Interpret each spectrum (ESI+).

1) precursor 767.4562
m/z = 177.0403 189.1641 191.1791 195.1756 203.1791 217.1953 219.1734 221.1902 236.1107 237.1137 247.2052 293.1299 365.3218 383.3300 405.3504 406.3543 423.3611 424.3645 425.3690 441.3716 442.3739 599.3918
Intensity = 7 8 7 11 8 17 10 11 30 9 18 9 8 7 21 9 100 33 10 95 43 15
ann = [C6H9O6+] [C14H21+] [C14H23+] [C13H23O+] [C15H23+] [C16H25+] [C15H23O+] [C15H25O+] - - [C17H27O+] - [C27H41+] [C27H43O+] [C30H45+] - [C30H47O+] - - [C30H49O2+] - [C36H55O7+]
ID: Likely Soyasaponin IV, CC1(C)CC(O)C2(C)CCC3(C)C(=CCC4C5(C)CCC(OC6OC(C(=O)O)C(O)C(O)C6OC6OCC(O)C(O)C6O)C(C)(CO)C5CCC43C)C2C1 or a close isomer (C41H66O13, [M+H]+). Estimated probability 0.81. Observed at 586 s.
Structure candidates for C41H66O13 [M+H]+, most likely first: Soyasaponin IV, CC1(C)CC(O)C2(C)CCC3(C)C(=CCC4C5(C)CCC(OC6OC(C(=O)O)C(O)C(O)C6OC6OCC(O)C(O)C6O)C(C)(CO)C5CCC43C)C2C1 (30%) | CC1(C)CC(O)C2(C)CCC3(C)C(=CCC4C5(C)CCC(OC6OC(C(=O)O)C(O)C(O)C6OC6OC(CO)C(O)C6O)C(C)(CO)C5CCC43C)C2C1 (5%) | something else (65%)

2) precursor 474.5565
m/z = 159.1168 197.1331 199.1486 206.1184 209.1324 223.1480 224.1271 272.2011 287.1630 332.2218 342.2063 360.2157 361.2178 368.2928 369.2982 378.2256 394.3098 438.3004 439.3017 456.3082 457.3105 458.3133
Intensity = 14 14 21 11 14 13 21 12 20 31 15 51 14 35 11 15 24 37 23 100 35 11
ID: Low-mass fragments fit 159.1168 C12H15+. Observed at 648 s.

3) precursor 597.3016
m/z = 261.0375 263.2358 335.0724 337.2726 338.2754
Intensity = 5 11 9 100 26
ann = - [C18H31O+] [C9H20O11P+] [C21H37O3+] -
ID: Likely the lipid LPI 18:2 (C27H49O12P, [M+H]+). Estimated probability 0.81. Observed at 758 s.

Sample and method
Source: Sorangium cellulosum
Acquired on: maXis 4G
Strain: So ceGT47
Extract: culture extract
Medium: M medium
Method: SPL-MS2
Data set: Sorangium cellulosum So ce38 and So ceGT47, various media, auto-MS2 and SPL-MS2
MassIVE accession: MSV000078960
